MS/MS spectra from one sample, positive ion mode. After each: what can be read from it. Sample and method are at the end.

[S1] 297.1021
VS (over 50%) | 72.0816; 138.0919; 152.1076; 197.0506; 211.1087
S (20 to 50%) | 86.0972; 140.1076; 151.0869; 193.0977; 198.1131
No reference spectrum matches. Candidate ion formulas, none certain: C12H17N4O3S+ (score 0.09, explains 97%). Low-mass fragments fit 152.1076 C9H14NO+, 151.0869 C8H11N2O+, 140.1076 C8H14NO+, 138.0919 C8H12NO+, 86.0972 C5H12N+, 72.0816 C4H10N+. tR 11.0 min.

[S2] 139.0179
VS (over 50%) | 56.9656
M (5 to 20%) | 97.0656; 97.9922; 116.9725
Likely calcium adduct ion: CaC4H7N2O+. Estimated probability 0.92. tR 11.0 min.

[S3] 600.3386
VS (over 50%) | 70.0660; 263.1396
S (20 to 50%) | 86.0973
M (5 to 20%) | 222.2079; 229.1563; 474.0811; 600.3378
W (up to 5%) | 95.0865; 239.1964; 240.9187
Tentative composition C31H46N5O7+. Estimated probability 0.66. tR 11.0 min.
Fragment ions: m/z 600.3378 precursor | m/z 263.1396 C14H19N2O3+ | m/z 229.1563 C11H21N2O3+ | m/z 95.0865 C7H11+ | m/z 86.0973 C5H12N+ | m/z 70.0660 C4H8N+

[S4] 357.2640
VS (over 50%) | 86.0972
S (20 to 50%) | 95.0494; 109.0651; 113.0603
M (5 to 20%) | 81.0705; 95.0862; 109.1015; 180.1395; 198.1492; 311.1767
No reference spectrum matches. No confident formula. Low-mass fragments fit 113.0603 C6H9O2+, 109.1015 C8H13+, 109.0651 C7H9O+, 95.0862 C7H11+, 95.0494 C6H7O+, 86.0972 C5H12N+, 81.0705 C6H9+. tR 11.0 min.

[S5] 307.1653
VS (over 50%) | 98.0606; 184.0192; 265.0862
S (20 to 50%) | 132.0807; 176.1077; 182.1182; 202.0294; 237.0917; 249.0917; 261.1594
Composition C16H23N2O4+; not identified further. This scan alone may not settle the call. tR 11.0 min.

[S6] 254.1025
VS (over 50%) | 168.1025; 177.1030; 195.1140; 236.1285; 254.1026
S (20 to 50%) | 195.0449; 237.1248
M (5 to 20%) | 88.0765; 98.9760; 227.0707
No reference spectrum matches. No confident formula. Mass differences fit C3H2O3 to 168.1025. Low-mass fragments fit 88.0765 C4H10NO+. tR 11.0 min.

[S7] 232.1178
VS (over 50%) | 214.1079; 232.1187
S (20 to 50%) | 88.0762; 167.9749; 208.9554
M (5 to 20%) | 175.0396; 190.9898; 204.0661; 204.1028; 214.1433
Composition C10H18NO5+; not identified further. tR 11.0 min.

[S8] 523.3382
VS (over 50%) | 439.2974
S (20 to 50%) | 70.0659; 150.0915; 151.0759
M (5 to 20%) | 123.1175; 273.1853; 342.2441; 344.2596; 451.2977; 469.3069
Tentative composition C28H47N2O7+. Estimated probability 0.88. tR 11.0 min.
Fragment ions: m/z 469.3069 C28H41N2O4+ | m/z 451.2977 C28H39N2O3+ | m/z 439.2974 C27H39N2O3+ | m/z 344.2596 C22H34NO2+ | m/z 342.2441 C22H32NO2+ | m/z 273.1853 C18H25O2+ | m/z 151.0759 C9H11O2+ | m/z 150.0915 C9H12NO+ | m/z 123.1175 C9H15+ | m/z 70.0659 C4H8N+

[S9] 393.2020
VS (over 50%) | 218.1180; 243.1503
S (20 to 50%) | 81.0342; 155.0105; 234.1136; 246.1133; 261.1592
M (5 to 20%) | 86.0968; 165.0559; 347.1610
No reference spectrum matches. Candidate ion formulas, none certain: C20H29N2O6+ (score 0.68, explains 83%). Top candidate: [M+H]+ of C20H28N2O6. Assuming C20H29N2O6+: assigned ions: 347.1610 C18H23N2O5+, 246.1133 C14H16NO3+, 243.1503 C15H19N2O+, 234.1136 C13H16NO3+, 218.1180 C13H16NO2+, 165.0559 C9H9O3+, 86.0968 C5H12N+, 81.0342 C5H5O+. Mass differences fit C2H6O to 347.1610. tR 11.0 min.

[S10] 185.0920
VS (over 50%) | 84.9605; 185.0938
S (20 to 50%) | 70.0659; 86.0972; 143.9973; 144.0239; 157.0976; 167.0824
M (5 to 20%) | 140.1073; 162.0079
Composition C8H13N2O3+; not identified further. tR 11.0 min.

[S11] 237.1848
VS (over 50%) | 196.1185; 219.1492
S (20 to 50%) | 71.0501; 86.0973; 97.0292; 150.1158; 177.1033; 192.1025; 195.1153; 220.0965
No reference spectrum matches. No confident formula. Low-mass fragments fit 97.0292 C5H5O2+, 86.0973 C5H12N+, 71.0501 C4H7O+. tR 11.0 min.

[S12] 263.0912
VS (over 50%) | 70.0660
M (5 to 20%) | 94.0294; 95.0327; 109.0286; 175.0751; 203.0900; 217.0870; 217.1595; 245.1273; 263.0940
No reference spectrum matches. No confident formula. Low-mass fragments fit 109.0286 C6H5O2+, 94.0294 C5H4NO+, 70.0660 C4H8N+. tR 11.0 min.

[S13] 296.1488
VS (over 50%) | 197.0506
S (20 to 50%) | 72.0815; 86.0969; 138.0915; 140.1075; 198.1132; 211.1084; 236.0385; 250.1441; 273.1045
Tentative composition C15H22NO5+. tR 11.0 min.

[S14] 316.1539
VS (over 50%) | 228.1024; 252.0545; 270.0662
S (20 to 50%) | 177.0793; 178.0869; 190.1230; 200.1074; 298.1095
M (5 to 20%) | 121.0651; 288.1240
Ion C18H22NO4+, likely [M+H]+ of C18H21NO4; structure open. Estimated probability 0.71. tR 11.0 min.
Fragment ions: m/z 288.1240 C16H18NO4+ | m/z 228.1024 C14H14NO2+ | m/z 200.1074 C13H14NO+ | m/z 190.1230 C12H16NO+ | m/z 178.0869 C10H12NO2+ | m/z 177.0793 C10H11NO2+• | m/z 121.0651 C8H9O+

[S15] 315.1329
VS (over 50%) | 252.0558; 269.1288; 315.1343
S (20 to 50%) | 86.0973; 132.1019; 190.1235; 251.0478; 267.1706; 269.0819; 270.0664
Likely calcium adduct ion: CaC11H23N4O4+. Estimated probability 0.56. tR 11.0 min.

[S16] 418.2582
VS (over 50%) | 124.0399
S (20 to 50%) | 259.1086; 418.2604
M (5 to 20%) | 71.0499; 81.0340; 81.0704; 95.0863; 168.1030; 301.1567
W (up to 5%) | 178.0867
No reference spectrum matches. Candidate ion formulas, none certain: C24H36NO5+ (score 0.66, explains 60%). Assuming C24H36NO5+: fragments: 178.0867 C10H12NO2+, 168.1030 C9H14NO2+, 95.0863 C7H11+, 81.0704 C6H9+, 81.0340 C5H5O+, 71.0499 C4H7O+. tR 11.0 min.

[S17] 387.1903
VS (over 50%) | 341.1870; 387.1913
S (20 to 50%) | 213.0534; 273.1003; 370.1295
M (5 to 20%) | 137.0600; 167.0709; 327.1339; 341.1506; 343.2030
Ion C21H27N2O5+, likely [M+H]+ of C21H26N2O5; structure open. Estimated probability 0.82. tR 11.0 min.
Fragment ions: m/z 387.1913 precursor | m/z 343.2030 C20H27N2O3+ | m/z 341.1870 C20H25N2O3+ | m/z 341.1506 C19H21N2O4+ | m/z 273.1003 C15H15NO4+• | m/z 167.0709 C9H11O3+ | m/z 137.0600 C8H9O2+

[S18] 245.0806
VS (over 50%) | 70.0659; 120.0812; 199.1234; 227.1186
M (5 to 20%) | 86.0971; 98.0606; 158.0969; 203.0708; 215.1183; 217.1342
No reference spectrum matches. No confident formula. Mass differences fit C2H2O to 203.0708. Low-mass fragments fit 98.0606 C5H8NO+, 86.0971 C5H12N+, 70.0659 C4H8N+. tR 11.0 min.

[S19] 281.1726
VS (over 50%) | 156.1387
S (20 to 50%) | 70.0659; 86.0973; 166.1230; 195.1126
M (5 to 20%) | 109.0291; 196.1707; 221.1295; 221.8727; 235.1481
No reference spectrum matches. No confident formula. Low-mass fragments fit 156.1387 C9H18NO+, 86.0973 C5H12N+, 70.0659 C4H8N+. tR 11.0 min.

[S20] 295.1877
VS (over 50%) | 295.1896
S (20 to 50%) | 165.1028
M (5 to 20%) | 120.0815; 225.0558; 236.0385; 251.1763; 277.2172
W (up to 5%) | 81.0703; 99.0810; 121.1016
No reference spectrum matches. No confident formula. Low-mass fragments fit 99.0810 C6H11O+, 81.0703 C6H9+. tR 11.0 min.

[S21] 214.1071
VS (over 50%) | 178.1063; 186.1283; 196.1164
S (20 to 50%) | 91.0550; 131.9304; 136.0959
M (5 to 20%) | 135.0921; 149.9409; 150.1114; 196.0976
Tentative composition C10H16NO4+. This scan alone may not settle the call. tR 11.1 min.

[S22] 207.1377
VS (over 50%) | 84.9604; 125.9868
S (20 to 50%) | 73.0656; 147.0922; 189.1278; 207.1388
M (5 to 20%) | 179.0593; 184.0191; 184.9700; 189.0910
Tentative composition C13H19O2+. Much of the strong signal is not assigned to this ion. tR 11.1 min.

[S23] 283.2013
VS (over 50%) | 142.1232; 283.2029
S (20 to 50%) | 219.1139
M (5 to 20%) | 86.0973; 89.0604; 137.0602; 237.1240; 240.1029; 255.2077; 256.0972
Ion C15H27N2O3+, likely [M+H]+ of C15H26N2O3; structure open. This scan alone may not settle the call. Estimated probability 0.71. tR 11.1 min.
Fragment ions: m/z 283.2029 precursor | m/z 255.2077 C14H27N2O2+ | m/z 142.1232 C8H16NO+ | m/z 137.0602 C8H9O2+ | m/z 86.0973 C5H12N+

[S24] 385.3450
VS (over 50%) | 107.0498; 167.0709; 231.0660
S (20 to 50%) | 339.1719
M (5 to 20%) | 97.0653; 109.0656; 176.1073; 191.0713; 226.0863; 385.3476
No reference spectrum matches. No confident formula. Low-mass fragments fit 109.0656 C7H9O+, 107.0498 C7H7O+, 97.0653 C6H9O+. tR 11.1 min.

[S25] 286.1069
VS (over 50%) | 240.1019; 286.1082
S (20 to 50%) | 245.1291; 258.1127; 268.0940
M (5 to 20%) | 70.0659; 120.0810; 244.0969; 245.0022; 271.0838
Composition C16H16NO4+; not identified further. tR 11.1 min.

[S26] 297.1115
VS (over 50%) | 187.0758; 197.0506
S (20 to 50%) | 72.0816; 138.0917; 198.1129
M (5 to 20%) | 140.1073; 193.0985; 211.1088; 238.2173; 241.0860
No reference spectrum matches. No confident formula. Low-mass fragments fit 140.1073 C8H14NO+, 138.0917 C8H12NO+, 72.0816 C4H10N+. tR 11.1 min.

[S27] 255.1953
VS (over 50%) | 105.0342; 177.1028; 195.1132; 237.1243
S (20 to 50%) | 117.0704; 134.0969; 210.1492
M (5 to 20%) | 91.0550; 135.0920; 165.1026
Composition C15H27O3+; not identified further. Another ion of the same compound would help confirm this. Much of the strong signal is not assigned to this ion. tR 11.1 min.

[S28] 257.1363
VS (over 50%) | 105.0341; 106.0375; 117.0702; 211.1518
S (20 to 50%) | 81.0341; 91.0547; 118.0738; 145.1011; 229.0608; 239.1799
Composition C16H18NO2+; not identified further. What was isolated is the M+1 isotope of that ion. tR 11.1 min.

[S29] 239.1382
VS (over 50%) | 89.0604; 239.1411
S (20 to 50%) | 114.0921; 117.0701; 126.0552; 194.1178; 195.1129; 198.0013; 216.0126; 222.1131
Tentative composition C12H19N2O3+. This scan alone may not settle the call. Estimated probability 0.77. tR 11.1 min.
Fragment ions: m/z 239.1411 precursor | m/z 222.1131 C12H16NO3+ | m/z 195.1129 C10H15N2O2+ | m/z 194.1178 C11H16NO2+ | m/z 126.0552 C6H8NO2+ | m/z 117.0701 C9H9+ | m/z 114.0921 C6H12NO+

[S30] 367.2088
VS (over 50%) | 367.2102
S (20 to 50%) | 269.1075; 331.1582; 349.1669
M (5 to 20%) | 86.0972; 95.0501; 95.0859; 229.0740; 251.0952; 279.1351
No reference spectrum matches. No confident formula. Low-mass fragments fit 95.0859 C7H11+, 95.0501 C6H7O+, 86.0972 C5H12N+. tR 11.1 min.

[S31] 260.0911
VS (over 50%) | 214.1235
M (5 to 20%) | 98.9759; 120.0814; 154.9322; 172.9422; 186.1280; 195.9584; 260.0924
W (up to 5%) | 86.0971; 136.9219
Tentative composition C14H14NO4+. Much of the strong signal is not assigned to this ion. tR 11.1 min.

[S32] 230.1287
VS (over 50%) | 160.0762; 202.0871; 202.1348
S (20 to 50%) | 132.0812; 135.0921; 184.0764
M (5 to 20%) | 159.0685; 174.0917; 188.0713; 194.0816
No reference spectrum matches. No confident formula. Mass differences fit CO to 202.1348. Low-mass fragments fit 135.0921 C8H11N2+, 132.0812 C9H10N+. tR 11.1 min.

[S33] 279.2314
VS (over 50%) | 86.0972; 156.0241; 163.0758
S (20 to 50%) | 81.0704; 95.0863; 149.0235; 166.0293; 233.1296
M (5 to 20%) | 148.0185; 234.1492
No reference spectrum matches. No confident formula. Low-mass fragments fit 95.0863 C7H11+, 86.0972 C5H12N+, 81.0704 C6H9+. tR 11.1 min.

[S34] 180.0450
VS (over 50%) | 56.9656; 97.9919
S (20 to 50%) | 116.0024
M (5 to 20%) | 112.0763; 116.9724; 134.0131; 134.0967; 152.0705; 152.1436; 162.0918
Likely calcium adduct ion: CaC6H10N3O+. Estimated probability 0.94. tR 11.1 min.

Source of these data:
Source given for the study: cereal vinegar sediment (food)
Mass spectrometer: Q Exactive HF-X
Preparation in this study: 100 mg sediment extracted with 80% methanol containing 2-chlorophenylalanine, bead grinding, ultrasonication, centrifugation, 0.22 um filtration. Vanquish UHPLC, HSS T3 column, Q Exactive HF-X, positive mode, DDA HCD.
Method: positive mode, HSS T3, Q Exactive HF-X
Extract: 80% methanol
Material: cereal vinegar sediment
Dataset: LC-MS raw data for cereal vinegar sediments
